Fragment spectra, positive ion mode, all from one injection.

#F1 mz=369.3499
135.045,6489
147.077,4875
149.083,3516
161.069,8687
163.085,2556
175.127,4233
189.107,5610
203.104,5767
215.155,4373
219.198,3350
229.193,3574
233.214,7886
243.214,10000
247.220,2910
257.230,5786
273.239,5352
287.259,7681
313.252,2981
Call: Ion formula probably C27H45+. This scan alone may not settle the call. Some main peaks are unassigned, so the spectrum may be mixed. Observed at 1743 s.

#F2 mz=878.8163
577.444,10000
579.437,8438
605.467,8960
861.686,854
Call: Ion formula probably C55H108NO6+. Some main peaks are unassigned, so the spectrum may be mixed. Observed at 1715 s.

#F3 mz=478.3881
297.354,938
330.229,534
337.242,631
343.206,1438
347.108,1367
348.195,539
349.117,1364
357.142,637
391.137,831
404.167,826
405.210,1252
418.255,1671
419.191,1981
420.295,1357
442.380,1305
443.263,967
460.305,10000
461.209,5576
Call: Ion formula probably C29H52NO4+. Some main peaks are unassigned, so the spectrum may be mixed. Observed at 1694 s.

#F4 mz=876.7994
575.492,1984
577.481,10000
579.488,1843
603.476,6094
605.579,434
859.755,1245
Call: Ion formula probably C55H106NO6+. Observed at 1693 s.
Peaks:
- m/z 575.492 C36H65NO4+•
- m/z 577.481 C36H65O5+

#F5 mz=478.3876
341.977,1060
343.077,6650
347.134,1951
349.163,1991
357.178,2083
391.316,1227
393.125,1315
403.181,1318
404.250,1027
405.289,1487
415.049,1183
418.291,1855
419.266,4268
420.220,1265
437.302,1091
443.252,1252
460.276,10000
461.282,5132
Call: Ion formula probably C29H52NO4+. Some main peaks are unassigned, so the spectrum may be mixed. Observed at 1761 s.

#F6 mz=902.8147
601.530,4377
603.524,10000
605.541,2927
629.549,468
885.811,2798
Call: Composition C57H108NO6+; not identified further. This scan alone may not settle the call. Observed at 1693 s.

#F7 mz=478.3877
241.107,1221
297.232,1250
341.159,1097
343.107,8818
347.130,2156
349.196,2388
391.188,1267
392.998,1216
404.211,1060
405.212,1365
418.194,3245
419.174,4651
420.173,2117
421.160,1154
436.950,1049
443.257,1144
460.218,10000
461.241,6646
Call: Ion formula probably C29H52NO4+. Some main peaks are unassigned, so the spectrum may be mixed. Observed at 1769 s.

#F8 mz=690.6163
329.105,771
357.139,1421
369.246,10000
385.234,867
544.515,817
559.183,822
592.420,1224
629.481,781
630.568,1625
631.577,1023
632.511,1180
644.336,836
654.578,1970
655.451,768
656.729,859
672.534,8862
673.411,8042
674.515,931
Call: Ion formula probably C47H80NO2+. This scan alone may not settle the call. Observed at 1689 s.

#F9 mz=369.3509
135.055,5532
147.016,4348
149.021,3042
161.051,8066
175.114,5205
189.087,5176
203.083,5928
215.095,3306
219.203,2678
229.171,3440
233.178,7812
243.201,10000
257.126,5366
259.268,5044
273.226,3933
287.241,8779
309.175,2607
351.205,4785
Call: Composition C27H45+; not identified further. This scan alone may not settle the call. Some main peaks are unassigned, so the spectrum may be mixed. Observed at 1776 s.

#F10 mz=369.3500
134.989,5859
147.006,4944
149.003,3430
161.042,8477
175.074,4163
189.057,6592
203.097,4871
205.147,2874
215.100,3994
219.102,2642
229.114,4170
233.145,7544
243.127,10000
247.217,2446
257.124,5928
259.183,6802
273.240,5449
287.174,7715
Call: Composition C27H45+; not identified further. This scan alone may not settle the call. Some main peaks are unassigned, so the spectrum may be mixed. Observed at 1712 s.

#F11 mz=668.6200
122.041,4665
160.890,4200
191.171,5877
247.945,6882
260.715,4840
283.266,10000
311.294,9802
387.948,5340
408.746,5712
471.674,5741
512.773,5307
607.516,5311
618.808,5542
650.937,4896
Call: Likely inorganic or metal-containing ion. Estimated probability 0.65. Observed at 1703 s.

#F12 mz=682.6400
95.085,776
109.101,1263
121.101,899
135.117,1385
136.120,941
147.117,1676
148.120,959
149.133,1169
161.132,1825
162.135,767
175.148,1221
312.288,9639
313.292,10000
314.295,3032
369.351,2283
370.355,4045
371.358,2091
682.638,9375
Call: Low-mass fragments fit 161.132 C12H17+, 149.133 C11H17+, 147.117 C11H15+, 135.117 C10H15+, 121.101 C9H13+, 109.101 C8H13+, 95.085 C7H11+. Observed at 1741 s.

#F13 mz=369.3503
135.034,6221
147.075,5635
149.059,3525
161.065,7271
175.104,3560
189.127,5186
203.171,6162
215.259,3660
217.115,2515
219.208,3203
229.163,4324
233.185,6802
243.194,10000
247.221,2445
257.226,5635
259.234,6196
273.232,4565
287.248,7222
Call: Composition C27H45+; not identified further. This scan alone may not settle the call. Some main peaks are unassigned, so the spectrum may be mixed. Observed at 1700 s.

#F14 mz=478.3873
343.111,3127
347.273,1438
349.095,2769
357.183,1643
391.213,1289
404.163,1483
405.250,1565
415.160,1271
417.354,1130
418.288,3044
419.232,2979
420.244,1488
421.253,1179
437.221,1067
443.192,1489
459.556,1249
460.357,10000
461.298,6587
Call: Ion formula probably C29H52NO4+. Some main peaks are unassigned, so the spectrum may be mixed. Observed at 1720 s.

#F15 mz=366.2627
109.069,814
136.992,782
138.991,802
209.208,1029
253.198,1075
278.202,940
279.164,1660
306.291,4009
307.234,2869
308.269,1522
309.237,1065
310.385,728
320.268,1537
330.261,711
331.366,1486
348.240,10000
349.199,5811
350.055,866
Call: Ion formula probably C21H36NO4+. Some main peaks are unassigned, so the spectrum may be mixed. Observed at 1716 s.

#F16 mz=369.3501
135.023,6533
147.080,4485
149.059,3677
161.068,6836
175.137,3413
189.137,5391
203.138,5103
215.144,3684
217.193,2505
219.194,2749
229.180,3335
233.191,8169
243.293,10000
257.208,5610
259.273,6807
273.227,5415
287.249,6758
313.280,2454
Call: Composition C27H45+; not identified further. This scan alone may not settle the call. Some main peaks are unassigned, so the spectrum may be mixed. Observed at 1689 s.

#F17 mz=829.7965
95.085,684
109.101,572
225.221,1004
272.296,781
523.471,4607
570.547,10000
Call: Low-mass fragments fit 109.101 C8H13+, 95.085 C7H11+. Observed at 1696 s.

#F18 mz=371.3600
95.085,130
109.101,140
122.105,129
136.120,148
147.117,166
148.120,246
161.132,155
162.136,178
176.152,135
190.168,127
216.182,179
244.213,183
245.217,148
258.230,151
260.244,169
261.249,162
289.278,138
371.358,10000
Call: Low-mass fragments fit 161.132 C12H17+, 147.117 C11H15+, 109.101 C8H13+, 95.085 C7H11+. Observed at 1703 s.

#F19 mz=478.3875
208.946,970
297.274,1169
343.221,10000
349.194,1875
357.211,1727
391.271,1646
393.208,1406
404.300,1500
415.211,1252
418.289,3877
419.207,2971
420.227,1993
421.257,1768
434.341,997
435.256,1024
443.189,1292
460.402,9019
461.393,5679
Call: Ion formula probably C29H52NO4+. Some main peaks are unassigned, so the spectrum may be mixed. Observed at 1782 s.

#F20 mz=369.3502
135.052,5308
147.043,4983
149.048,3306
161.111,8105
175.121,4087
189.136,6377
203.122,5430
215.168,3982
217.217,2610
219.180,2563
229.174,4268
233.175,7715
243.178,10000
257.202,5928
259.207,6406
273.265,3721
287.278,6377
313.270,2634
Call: Composition C27H45+; not identified further. This scan alone may not settle the call. Some main peaks are unassigned, so the spectrum may be mixed. Observed at 1752 s.

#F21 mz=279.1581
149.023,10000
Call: Ion C16H23O4+, likely [M+H]+ of C16H22O4; structure open. Likely class: Benzene and substituted derivatives. Estimated probability 0.79. Observed at 1764 s.
Candidates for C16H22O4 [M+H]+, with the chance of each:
- Octyl hydrogen phthalate, CCCCCCCCOC(=O)c1ccccc1C(=O)O 26%
- Dibutyl phthalate, CCCCOC(=O)c1ccccc1C(=O)OCCCC 7%
- Diisobutyl phthalate, CC(C)COC(=O)c1ccccc1C(=O)OCC(C)C 6%
- other 61%
Peaks:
- m/z 149.023 C8H5O3+

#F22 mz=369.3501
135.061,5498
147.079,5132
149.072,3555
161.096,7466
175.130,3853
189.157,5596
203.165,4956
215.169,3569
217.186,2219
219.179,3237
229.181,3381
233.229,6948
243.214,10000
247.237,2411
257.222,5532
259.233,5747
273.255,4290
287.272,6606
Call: Ion formula probably C27H45+. This scan alone may not settle the call. Some main peaks are unassigned, so the spectrum may be mixed. Observed at 1732 s.

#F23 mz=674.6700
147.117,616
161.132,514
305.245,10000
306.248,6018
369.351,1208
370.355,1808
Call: Low-mass fragments fit 161.132 C12H17+, 147.117 C11H15+. Observed at 1741 s.

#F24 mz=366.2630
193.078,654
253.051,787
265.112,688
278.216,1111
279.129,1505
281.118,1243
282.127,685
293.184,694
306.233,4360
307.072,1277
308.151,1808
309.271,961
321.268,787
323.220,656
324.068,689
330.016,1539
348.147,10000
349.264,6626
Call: Ion formula probably C21H36NO4+. Some main peaks are unassigned, so the spectrum may be mixed. Observed at 1773 s.

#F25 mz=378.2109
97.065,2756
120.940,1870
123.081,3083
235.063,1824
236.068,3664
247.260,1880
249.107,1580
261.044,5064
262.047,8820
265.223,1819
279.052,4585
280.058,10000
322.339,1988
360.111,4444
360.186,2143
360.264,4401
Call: Low-mass fragments fit 123.081 C8H11O+, 97.065 C6H9O+. Observed at 1788 s.

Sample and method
MS platform: LTQ Velos ETD
Study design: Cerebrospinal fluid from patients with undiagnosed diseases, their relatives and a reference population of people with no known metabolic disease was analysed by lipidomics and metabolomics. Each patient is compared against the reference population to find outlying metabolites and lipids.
Run type: pooled QC
Method: LC-MS/MS lipidomics, positive mode
Project: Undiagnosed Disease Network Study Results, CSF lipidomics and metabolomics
